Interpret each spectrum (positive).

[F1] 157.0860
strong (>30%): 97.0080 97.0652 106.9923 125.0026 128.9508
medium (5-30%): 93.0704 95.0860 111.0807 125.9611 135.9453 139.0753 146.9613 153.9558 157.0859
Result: Likely formula C8H12O3 ([M+H]+, ion C8H13O3+). Some main peaks are unassigned, so the spectrum may be mixed. Elutes at 78 s.

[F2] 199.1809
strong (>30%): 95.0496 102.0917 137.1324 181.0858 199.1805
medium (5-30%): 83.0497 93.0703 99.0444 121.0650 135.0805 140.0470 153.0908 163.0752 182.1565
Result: Likely formula C11H19NO ([M+NH4]+, ion C11H23N2O+). Estimated probability 0.82. Elutes at 79 s.
Annotated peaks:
- 83.0497 C5H7O+ loss of C6H16N2
- 93.0703 C7H9+ loss of C4H14N2O
- 95.0496 C6H7O+ loss of C5H16N2
- 102.0917 C5H12NO+ loss of C6H11N
- 137.1324 C10H17+ loss of CH6N2O
- 199.1805 C11H23N2O+ (precursor)

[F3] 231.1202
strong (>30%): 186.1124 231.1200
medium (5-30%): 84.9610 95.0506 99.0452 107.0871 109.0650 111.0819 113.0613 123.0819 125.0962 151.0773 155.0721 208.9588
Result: The ion is C9H20NaO5+. This ion alone may not settle the call. Elutes at 81 s.

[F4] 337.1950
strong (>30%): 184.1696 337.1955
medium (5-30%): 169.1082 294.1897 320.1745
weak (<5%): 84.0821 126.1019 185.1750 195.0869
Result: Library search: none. No confident formula. Neutral losses: HNCO to 294.1897. By mass alone: 169.1082 C7H13N4O+. Elutes at 81 s.

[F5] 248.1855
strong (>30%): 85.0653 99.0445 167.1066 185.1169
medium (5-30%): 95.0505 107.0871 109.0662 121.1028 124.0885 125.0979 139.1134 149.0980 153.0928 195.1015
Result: Likely formula C12H22O4 ([M+NH4]+, ion C12H26NO4+). Estimated probability 0.84. Elutes at 85 s.
Annotated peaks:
- 85.0653 C5H9O+ loss of C7H17NO3
- 99.0445 C5H7O2+ loss of C7H19NO2
- 167.1066 C10H15O2+ loss of C2H11NO2
- 185.1169 C10H17O3+ loss of C2H9NO

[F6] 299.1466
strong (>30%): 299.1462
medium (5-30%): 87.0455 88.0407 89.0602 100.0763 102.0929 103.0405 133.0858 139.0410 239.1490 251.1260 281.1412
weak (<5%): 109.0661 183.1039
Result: Tentative composition C13H24NaO6+. This scan alone may not settle the call. Elutes at 85 s.

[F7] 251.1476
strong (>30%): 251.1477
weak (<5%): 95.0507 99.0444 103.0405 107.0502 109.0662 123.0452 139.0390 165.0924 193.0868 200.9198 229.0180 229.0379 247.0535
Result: The ion is C10H20N4NaO2+. This ion alone may not settle the call. Elutes at 87 s.

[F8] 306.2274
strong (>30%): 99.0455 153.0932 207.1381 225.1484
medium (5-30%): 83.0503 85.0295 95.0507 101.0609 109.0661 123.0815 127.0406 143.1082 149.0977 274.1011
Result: Tentative composition C15H32NO5+. This spectrum alone may not be enough to confirm it. Elutes at 88 s.

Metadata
Listed for the study as a whole: Homo sapiens, environmental samples
Instrument: Orbitrap (Q-Exactive)
Study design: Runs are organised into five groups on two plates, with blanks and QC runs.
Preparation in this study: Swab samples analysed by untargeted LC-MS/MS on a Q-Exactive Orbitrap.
Material: swab
